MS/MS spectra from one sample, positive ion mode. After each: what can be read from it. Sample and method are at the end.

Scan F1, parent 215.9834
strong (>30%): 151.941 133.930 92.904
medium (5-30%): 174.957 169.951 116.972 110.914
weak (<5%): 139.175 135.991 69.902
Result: Likely inorganic or metal-containing ion. Estimated probability 0.80. RT 7.3 min.

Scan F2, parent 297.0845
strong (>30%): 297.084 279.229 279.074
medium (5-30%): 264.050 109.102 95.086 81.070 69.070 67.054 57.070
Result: [M+H]+ of C14H11F3N2O2; best candidate, uncertain: Flunixin, Cc1c(Nc2ncccc2C(=O)O)cccc1C(F)(F)F. Likely class: Benzene and substituted derivatives. Estimated probability 0.58. RT 6.4 min.
Possible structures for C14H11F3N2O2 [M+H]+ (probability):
- Flunixin, Cc1c(Nc2ncccc2C(=O)O)cccc1C(F)(F)F 58%
- Cc1ccc(C(F)(F)F)cc1Nc1ncccc1C(=O)O 4%
- other 38%
Fragment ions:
- 297.084 precursor
- 279.074 C14H10F3N2O+ (loss of H2O)
- 264.050 C13H7F3N2O+•
- 95.086 C7H11+
- 81.070 C6H9+
- 69.070 C5H9+
- 67.054 C5H7+
- 57.070 C4H9+

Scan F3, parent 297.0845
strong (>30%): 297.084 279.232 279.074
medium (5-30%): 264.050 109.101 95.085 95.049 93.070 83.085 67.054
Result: [M+H]+ of C14H11F3N2O2; best candidate, uncertain: Flunixin, Cc1c(Nc2ncccc2C(=O)O)cccc1C(F)(F)F. Likely class: Benzene and substituted derivatives. Estimated probability 0.58. RT 7.2 min.
Possible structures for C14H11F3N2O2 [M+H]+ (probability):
- Flunixin, Cc1c(Nc2ncccc2C(=O)O)cccc1C(F)(F)F 58%
- Cc1ccc(C(F)(F)F)cc1Nc1ncccc1C(=O)O 4%
- other 38%
Fragment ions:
- 297.084 precursor
- 279.074 C14H10F3N2O+ (loss of H2O)
- 264.050 C13H7F3N2O+•
- 95.085 C7H11+
- 95.049 C6H7O+
- 93.070 C7H9+
- 83.085 C6H11+
- 67.054 C5H7+

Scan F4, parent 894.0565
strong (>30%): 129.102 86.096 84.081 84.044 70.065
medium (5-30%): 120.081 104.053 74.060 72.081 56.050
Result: Fragments with one fitting formula: 129.102 C6H13N2O+, 120.081 C8H10N+, 86.096 C5H12N+, 84.081 C5H10N+, 84.044 C4H6NO+, 74.060 C3H8NO+, 72.081 C4H10N+, 70.065 C4H8N+, 56.050 C3H6N+. Possible markers: 120.081 (phenylalanine immonium), 86.096 (leucine or isoleucine immonium), 84.081 (lysine or pipecolate immonium). Formula: undetermined. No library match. RT 6.5 min.

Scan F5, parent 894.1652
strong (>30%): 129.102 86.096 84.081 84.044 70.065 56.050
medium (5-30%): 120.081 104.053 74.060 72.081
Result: Fragments with one fitting formula: 129.102 C6H13N2O+, 120.081 C8H10N+, 86.096 C5H12N+, 84.081 C5H10N+, 84.044 C4H6NO+, 74.060 C3H8NO+, 72.081 C4H10N+, 70.065 C4H8N+, 56.050 C3H6N+. Possible markers: 120.081 (phenylalanine immonium), 86.096 (leucine or isoleucine immonium), 84.081 (lysine or pipecolate immonium). Formula: undetermined. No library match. RT 6.4 min.

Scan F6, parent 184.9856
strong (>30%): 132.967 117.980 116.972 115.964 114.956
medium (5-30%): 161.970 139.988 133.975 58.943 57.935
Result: Likely inorganic or metal-containing ion. Estimated probability 0.80. RT 7.2 min.

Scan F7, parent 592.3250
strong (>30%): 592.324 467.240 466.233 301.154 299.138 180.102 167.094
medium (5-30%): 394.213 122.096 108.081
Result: Fragments with one fitting formula: 122.096 C8H12N+, 108.081 C7H10N+. Formula: undetermined. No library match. RT 7.3 min.

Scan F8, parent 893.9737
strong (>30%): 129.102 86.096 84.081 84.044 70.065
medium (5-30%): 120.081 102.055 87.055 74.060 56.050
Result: Fragments with one fitting formula: 129.102 C6H13N2O+, 120.081 C8H10N+, 102.055 C4H8NO2+, 87.055 C3H7N2O+, 86.096 C5H12N+, 84.081 C5H10N+, 84.044 C4H6NO+, 74.060 C3H8NO+, 70.065 C4H8N+, 56.050 C3H6N+. Possible markers: 120.081 (phenylalanine immonium), 86.096 (leucine or isoleucine immonium), 84.081 (lysine or pipecolate immonium). Formula: undetermined. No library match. RT 6.5 min.

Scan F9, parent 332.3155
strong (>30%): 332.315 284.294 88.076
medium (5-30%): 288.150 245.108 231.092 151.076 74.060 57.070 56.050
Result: Composition C19H42NO3+; not identified further. Likely class: Organonitrogen compounds. A better scan would help confirm this. Estimated probability 0.93. RT 6.6 min.
Possible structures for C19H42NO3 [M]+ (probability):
- CCCCCCCCCCCCCCC[N+](O)(CCO)CCO (in silico) 11%
- other 89%
Fragment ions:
- 332.315 precursor
- 284.294 C18H38NO+ (loss of CH4O2)
- 88.076 C4H10NO+
- 74.060 C3H8NO+
- 57.070 C4H9+
- 56.050 C3H6N+

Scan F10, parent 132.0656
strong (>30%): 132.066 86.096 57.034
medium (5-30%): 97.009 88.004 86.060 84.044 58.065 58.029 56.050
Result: Composition C5H10NO3+; not identified further. RT 6.6 min.

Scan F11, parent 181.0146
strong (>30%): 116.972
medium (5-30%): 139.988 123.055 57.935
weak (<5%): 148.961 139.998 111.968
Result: Likely inorganic or metal-containing ion. Estimated probability 0.80. RT 6.6 min.

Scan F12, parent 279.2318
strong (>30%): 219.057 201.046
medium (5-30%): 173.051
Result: Composition C18H31O2+; not identified further. A better scan would help confirm this. RT 7.2 min.

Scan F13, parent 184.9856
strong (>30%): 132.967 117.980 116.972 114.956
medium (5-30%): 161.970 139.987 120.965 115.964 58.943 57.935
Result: Likely inorganic or metal-containing ion. Estimated probability 0.80. RT 6.4 min.

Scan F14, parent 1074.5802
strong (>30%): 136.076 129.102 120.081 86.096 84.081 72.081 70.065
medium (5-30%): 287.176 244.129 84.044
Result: Tentative composition C54H92NO16S2+. This ion alone may not settle the call. Estimated probability 0.84. RT 6.5 min.
Fragment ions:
- 244.129 C16H20S+•
- 136.076 C8H10NO+
- 120.081 C8H10N+
- 86.096 C5H12N+
- 84.081 C5H10N+
- 84.044 C4H6NO+
- 72.081 C4H10N+
- 70.065 C4H8N+

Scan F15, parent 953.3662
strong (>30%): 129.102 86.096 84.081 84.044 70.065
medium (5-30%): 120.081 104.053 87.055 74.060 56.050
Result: Fragments with one fitting formula: 129.102 C6H13N2O+, 120.081 C8H10N+, 87.055 C3H7N2O+, 86.096 C5H12N+, 84.081 C5H10N+, 84.044 C4H6NO+, 74.060 C3H8NO+, 70.065 C4H8N+, 56.050 C3H6N+. Possible markers: 120.081 (phenylalanine immonium), 86.096 (leucine or isoleucine immonium), 84.081 (lysine or pipecolate immonium). Formula: undetermined. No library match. RT 6.6 min.

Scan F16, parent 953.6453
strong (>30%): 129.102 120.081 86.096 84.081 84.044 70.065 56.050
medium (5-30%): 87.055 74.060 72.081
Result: Fragments with one fitting formula: 129.102 C6H13N2O+, 120.081 C8H10N+, 87.055 C3H7N2O+, 86.096 C5H12N+, 84.081 C5H10N+, 84.044 C4H6NO+, 74.060 C3H8NO+, 72.081 C4H10N+, 70.065 C4H8N+, 56.050 C3H6N+. Possible markers: 120.081 (phenylalanine immonium), 86.096 (leucine or isoleucine immonium), 84.081 (lysine or pipecolate immonium). Formula: undetermined. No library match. RT 6.4 min.

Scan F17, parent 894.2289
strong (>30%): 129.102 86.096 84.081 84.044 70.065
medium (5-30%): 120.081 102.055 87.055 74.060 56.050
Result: Fragments with one fitting formula: 129.102 C6H13N2O+, 120.081 C8H10N+, 102.055 C4H8NO2+, 87.055 C3H7N2O+, 86.096 C5H12N+, 84.081 C5H10N+, 84.044 C4H6NO+, 74.060 C3H8NO+, 70.065 C4H8N+, 56.050 C3H6N+. Possible markers: 120.081 (phenylalanine immonium), 86.096 (leucine or isoleucine immonium), 84.081 (lysine or pipecolate immonium). Formula: undetermined. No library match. RT 6.5 min.

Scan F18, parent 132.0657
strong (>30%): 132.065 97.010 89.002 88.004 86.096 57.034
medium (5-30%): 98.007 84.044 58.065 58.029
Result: Composition C5H10NO3+; not identified further. RT 7.1 min.

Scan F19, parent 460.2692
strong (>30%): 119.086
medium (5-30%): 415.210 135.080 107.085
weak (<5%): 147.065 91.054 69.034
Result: Tentative composition C26H38NO6+. A better scan would help confirm this. Estimated probability 0.69. RT 6.6 min.
Fragment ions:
- 415.210 C24H31O6+ (loss of C2H7N)
- 135.080 C9H11O+
- 119.086 C9H11+
- 107.085 C8H11+
- 69.034 C4H5O+

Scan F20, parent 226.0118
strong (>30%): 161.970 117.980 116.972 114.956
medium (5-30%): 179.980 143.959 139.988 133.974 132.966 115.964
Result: Likely inorganic or metal-containing ion. Estimated probability 0.80. RT 7.3 min.

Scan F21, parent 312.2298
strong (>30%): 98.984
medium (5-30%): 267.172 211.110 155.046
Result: Likely formula C14H31O4P ([M+NH4]+, ion C14H35NO4P+). Likely class: Organic phosphoric acids and derivatives. Estimated probability 0.72. RT 7.2 min.
Possible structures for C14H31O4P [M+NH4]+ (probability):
- dibutyl hexyl phosphate, CCCCCCOP(=O)(OCCCC)OCCCC 11%
- butyl ethyl octyl phosphate, CCCCCCCCOP(=O)(OCC)OCCCC 4%
- other 85%
Fragment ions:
- 267.172 C12H28O4P+ (loss of C2H7N)
- 211.110 C8H20O4P+
- 155.046 C4H12O4P+
- 98.984 H4O4P+

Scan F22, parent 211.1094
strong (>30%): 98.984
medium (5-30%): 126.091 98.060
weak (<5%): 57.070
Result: Likely formula C8H19O4P ([M+H]+, ion C8H20O4P+). Likely class: Organic phosphoric acids and derivatives. Estimated probability 0.75. RT 7.3 min.
Possible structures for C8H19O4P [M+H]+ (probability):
- Di-n-butyl phosphate, CCCCOP(=O)(O)OCCCC 16%
- other 84%
Fragment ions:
- 98.984 H4O4P+

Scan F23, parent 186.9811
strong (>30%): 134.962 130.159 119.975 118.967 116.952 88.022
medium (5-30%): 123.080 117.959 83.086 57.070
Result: Likely inorganic or metal-containing ion. Estimated probability 0.80. RT 7.1 min.

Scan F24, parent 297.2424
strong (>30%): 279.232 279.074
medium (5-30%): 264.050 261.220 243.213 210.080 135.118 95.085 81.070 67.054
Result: Composition C18H33O3+; not identified further. RT 6.7 min.

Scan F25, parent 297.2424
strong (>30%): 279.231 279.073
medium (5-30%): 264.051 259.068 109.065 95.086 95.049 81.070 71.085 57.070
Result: Composition C18H33O3+; not identified further. RT 7.2 min.

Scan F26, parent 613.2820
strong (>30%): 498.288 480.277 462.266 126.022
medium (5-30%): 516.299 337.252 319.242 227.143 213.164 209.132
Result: Tentatively 3-Sulfocholyltaurine, CC(CCC(=O)NCCS(=O)(=O)O)C1CCC2C3C(O)CC4CC(OS(=O)(=O)O)CCC4(C)C3CC(O)C12C or a related isomer (C26H45NO10S2, [M+NH4]+). Likely class: Steroids and steroid derivatives. Estimated probability 0.52. RT 6.6 min.
Possible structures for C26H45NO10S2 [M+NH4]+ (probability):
- 3-Sulfocholyltaurine, CC(CCC(=O)NCCS(=O)(=O)O)C1CCC2C3C(O)CC4CC(OS(=O)(=O)O)CCC4(C)C3CC(O)C12C 26%
- CC(CCC(=O)NCCS(=O)(=O)O)C1CCC2C3C(OS(=O)(=O)O)CC4CC(O)CCC4(C)C3CC(O)C12C 16%
- other 58%
Fragment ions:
- 516.299 C26H46NO7S+ (loss of H3NO3S)
- 227.143 C16H19O+
- 213.164 C16H21+
- 126.022 C2H8NO3S+

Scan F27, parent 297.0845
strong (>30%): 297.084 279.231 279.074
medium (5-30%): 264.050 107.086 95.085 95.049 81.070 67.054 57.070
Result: [M+H]+ of C14H11F3N2O2; best candidate, uncertain: Flunixin, Cc1c(Nc2ncccc2C(=O)O)cccc1C(F)(F)F. Likely class: Benzene and substituted derivatives. Estimated probability 0.59. RT 6.8 min.
Possible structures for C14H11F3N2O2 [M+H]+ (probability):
- Flunixin, Cc1c(Nc2ncccc2C(=O)O)cccc1C(F)(F)F 59%
- Cc1ccc(C(F)(F)F)cc1Nc1ncccc1C(=O)O 4%
- other 37%
Fragment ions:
- 297.084 precursor
- 279.074 C14H10F3N2O+ (loss of H2O)
- 264.050 C13H7F3N2O+•
- 107.086 C8H11+
- 95.085 C7H11+
- 95.049 C6H7O+
- 81.070 C6H9+
- 67.054 C5H7+
- 57.070 C4H9+

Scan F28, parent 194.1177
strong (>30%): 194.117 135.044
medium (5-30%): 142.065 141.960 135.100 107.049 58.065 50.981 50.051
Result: [M]+ of C11H16NO2; best candidate, uncertain: (4-carboxyphenyl)methyl-trimethylazanium, C[N+](C)(C)Cc1ccc(C(=O)O)cc1. Estimated probability 0.56. RT 6.7 min.
Possible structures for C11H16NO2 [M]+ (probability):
- (4-carboxyphenyl)methyl-trimethylazanium, C[N+](C)(C)Cc1ccc(C(=O)O)cc1 56%
- (3-carboxyphenyl)methyl-trimethylazanium, C[N+](C)(C)Cc1cccc(C(=O)O)c1 6%
- other 38%
Fragment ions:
- 194.117 precursor
- 142.065 C10H8N+ (loss of CH8O2)
- 135.044 C8H7O2+ (loss of C3H9N)
- 107.049 C7H7O+ (loss of C4H9NO)
- 58.065 C3H8N+

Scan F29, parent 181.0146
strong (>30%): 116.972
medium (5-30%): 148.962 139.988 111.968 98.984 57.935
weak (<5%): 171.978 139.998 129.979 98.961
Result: Likely inorganic or metal-containing ion. Estimated probability 0.80. RT 7.4 min.

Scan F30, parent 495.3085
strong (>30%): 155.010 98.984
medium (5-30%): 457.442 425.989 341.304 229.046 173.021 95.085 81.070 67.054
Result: Likely formula C24H47O8P ([M+H]+, ion C24H48O8P+). Likely class: Glycerophospholipids. Estimated probability 0.96. RT 6.9 min.
Fragment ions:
- 341.304 C21H41O3+
- 229.046 C6H14O7P+
- 173.021 C3H10O6P+
- 155.010 C3H8O5P+
- 98.984 H4O4P+
- 95.085 C7H11+
- 81.070 C6H9+
- 67.054 C5H7+

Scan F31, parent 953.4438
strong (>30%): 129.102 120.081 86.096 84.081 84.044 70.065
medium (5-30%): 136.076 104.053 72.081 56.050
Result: Fragments with one fitting formula: 136.076 C8H10NO+, 129.102 C6H13N2O+, 120.081 C8H10N+, 86.096 C5H12N+, 84.081 C5H10N+, 84.044 C4H6NO+, 72.081 C4H10N+, 70.065 C4H8N+, 56.050 C3H6N+. Possible markers: 136.076 (tyrosine immonium), 120.081 (phenylalanine immonium), 86.096 (leucine or isoleucine immonium). Formula: undetermined. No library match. RT 6.6 min.

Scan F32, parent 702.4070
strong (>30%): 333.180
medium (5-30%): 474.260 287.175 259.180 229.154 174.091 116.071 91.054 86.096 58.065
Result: Likely formula C36H55N5O9 ([M+H]+, ion C36H56N5O9+). Likely class: Carboxylic acids and derivatives. Estimated probability 0.74. RT 6.6 min.
Fragment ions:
- 474.260 C25H36N3O6+
- 333.180 C18H25N2O4+
- 287.175 C17H23N2O2+
- 259.180 C16H23N2O+
- 229.154 C11H21N2O3+
- 174.091 C11H12NO+
- 116.071 C5H10NO2+
- 91.054 C7H7+
- 86.096 C5H12N+
- 58.065 C3H8N+

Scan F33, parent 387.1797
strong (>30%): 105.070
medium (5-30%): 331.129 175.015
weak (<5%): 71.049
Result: Tentative composition C22H27O6+. Estimated probability 0.64. RT 6.5 min.
Possible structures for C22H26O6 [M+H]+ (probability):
- Cc1ccc(C2OC3COC(c4ccc(C)cc4)OC3C(C(O)CO)O2)cc1 49%
- other 51%
Fragment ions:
- 105.070 C8H9+

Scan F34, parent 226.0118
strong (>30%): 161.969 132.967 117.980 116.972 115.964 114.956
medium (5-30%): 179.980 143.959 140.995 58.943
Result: Likely inorganic or metal-containing ion. Estimated probability 0.80. RT 6.9 min.

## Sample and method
Organism: Mus musculus
Mass spectrometer: Q Exactive
Material: feces
Strain: C57BL/6J
Method: Q Exactive
Dataset: Hyperglycemic Gut Antibiotic Resilience
Accession: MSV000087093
